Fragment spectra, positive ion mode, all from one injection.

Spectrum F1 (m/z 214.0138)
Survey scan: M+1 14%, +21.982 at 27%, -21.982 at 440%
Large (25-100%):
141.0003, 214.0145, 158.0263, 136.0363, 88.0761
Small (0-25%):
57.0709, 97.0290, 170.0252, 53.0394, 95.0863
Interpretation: Ion C6H9NNaO4S+, likely [M+Na]+ of C6H9NO4S; structure open. Class: Carboxylic acids and derivatives. Another ion of the same compound would help confirm this. Retention time: 89 s. CE 30.
Peak assignments: 53.0394 = C4H5+; 57.0709 = C4H9+; 97.0290 = C5H5O2+; 141.0003 = C6H5O2S+ (H4NNaO2 lost); 170.0252 = C5H9NNaO2S+ (CO2 lost); 214.0145 = C6H9NNaO4S+ (precursor)

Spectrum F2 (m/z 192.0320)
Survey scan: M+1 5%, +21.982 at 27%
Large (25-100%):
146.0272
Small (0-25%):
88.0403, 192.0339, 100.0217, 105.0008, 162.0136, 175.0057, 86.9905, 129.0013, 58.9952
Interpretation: Tentatively 2-methyl-1,3-thiazolidine-2,4-dicarboxylic acid, CC1(C(=O)O)NC(C(=O)O)CS1 (C6H9NO4S, [M+H]+). Class: Carboxylic acids and derivatives. Retention time: 91 s. CE 30.
Peak assignments: 88.0403 = C3H6NO2+; 100.0217 = C4H6NS+ (C2H4O4 lost); 105.0008 = C3H5O2S+ (C3H5NO2 lost); 146.0272 = C5H8NO2S+ (CH2O2 lost); 175.0057 = C6H7O4S+ (NH3 lost); 192.0339 = C6H10NO4S+ (precursor)
Candidates for C6H9NO4S [M+H]+, with the chance of each: 2-methyl-1,3-thiazolidine-2,4-dicarboxylic acid, CC1(C(=O)O)NC(C(=O)O)CS1 50%; 2-(carboxymethyl)-1,3-thiazolidine-4-carboxylic acid, O=C(O)CC1NC(C(=O)O)CS1 8%; 2-methyl-1,3-thiazolidine-2,5-dicarboxylic acid, CC1(C(=O)O)NCC(C(=O)O)S1 5%; thiomorpholine-3,5-dicarboxylic acid, O=C(O)C1CSCC(C(=O)O)N1 4%; other 33%

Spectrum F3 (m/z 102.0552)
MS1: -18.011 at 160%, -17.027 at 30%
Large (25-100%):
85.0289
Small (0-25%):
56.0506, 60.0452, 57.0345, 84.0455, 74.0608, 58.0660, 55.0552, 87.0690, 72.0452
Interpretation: Ion C4H8NO2+, likely [M+H]+ of C4H7NO2; structure open. Retention time: 91 s. CE 30.
Peak assignments: 56.0506 = C3H6N+ (CH2O2 lost); 57.0345 = C3H5O+ (CH3NO lost); 58.0660 = C3H8N+ (CO2 lost); 60.0452 = C2H6NO+ (C2H2O lost); 74.0608 = C3H8NO+ (CO lost); 84.0455 = C4H6NO+ (H2O lost); 85.0289 = C4H5O2+ (NH3 lost)
Candidates for C4H7NO2 [M+H]+, with the chance of each: Acetoacetamide, CC(=O)CC(N)=O 28%; other 72%

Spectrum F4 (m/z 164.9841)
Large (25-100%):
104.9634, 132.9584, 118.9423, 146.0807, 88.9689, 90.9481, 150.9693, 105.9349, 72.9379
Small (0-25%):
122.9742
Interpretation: Likely inorganic or metal-containing ion. Retention time: 92 s. CE 30.

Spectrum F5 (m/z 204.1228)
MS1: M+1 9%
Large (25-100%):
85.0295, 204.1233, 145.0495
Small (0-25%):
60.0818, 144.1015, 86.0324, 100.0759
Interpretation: Tentatively Acetylcarnitine, CC(=O)OC(CC(=O)O)C[N+](C)(C)C or a related isomer (C9H18NO4, [M]+). This scan alone may not settle the call. Retention time: 92 s. CE 30.
Peak assignments: 60.0818 = C3H10N+; 85.0295 = C4H5O2+; 144.1015 = C7H14NO2+ (C2H4O2 lost); 145.0495 = C6H9O4+ (C3H9N lost); 204.1233 = C9H18NO4+ (precursor)
Candidates for C9H18NO4 [M+H]+, with the chance of each: Acetylcarnitine, CC(=O)OC(CC(=O)O)C[N+](C)(C)C 30%; other 70%

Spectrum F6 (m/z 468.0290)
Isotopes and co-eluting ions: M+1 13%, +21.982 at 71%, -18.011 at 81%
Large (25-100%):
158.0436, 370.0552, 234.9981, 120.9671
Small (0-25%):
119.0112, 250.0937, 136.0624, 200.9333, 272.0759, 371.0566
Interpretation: Neutral losses: H3PO4 to 370.0552. Low-mass fragments fit 136.0624 C5H6N5+. Commonly read as 136.0624 (protonated adenine), though other structures fit. Retention time: 92 s. CE 30.

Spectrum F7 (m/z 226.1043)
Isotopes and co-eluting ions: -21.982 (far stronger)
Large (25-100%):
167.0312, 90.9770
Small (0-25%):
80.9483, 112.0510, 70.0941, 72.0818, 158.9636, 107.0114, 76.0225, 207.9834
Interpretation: Likely Acetylcarnitine, CC(=O)OC(CC(=O)O)C[N+](C)(C)C (C9H17NO4, [M+Na]+). Retention time: 93 s. CE 30.
Peak assignments: 72.0818 = C4H10N+; 107.0114 = C4H4NaO2+; 167.0312 = C6H8NaO4+ (C3H9N lost)
Candidates for C9H18NO4 [M+Na]+, with the chance of each: Acetylcarnitine, CC(=O)OC(CC(=O)O)C[N+](C)(C)C 79%; other 21%

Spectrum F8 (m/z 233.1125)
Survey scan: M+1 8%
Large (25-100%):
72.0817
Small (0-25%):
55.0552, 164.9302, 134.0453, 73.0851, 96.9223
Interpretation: [M+H]+ of C9H16N2O5; probably H-val-asp-oh, CC(C)C(N)C(=O)NC(CC(=O)O)C(=O)O or a near isomer. Class: Carboxylic acids and derivatives. Retention time: 94 s. CE 30.
Peak assignments: 72.0817 = C4H10N+
Candidates for C9H16N2O5 [M+H]+, with the chance of each: H-val-asp-oh, CC(C)C(N)C(=O)NC(CC(=O)O)C(=O)O 72%; other 28%

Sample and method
Organism: Homo sapiens
Mass spectrometer: Agilent 6545 QTOF
Extract: 80% methanol
Genotype: KDM2B knockdown (shKDM2B)
Material: breast cancer cells
Strain: MDA-MB-231
This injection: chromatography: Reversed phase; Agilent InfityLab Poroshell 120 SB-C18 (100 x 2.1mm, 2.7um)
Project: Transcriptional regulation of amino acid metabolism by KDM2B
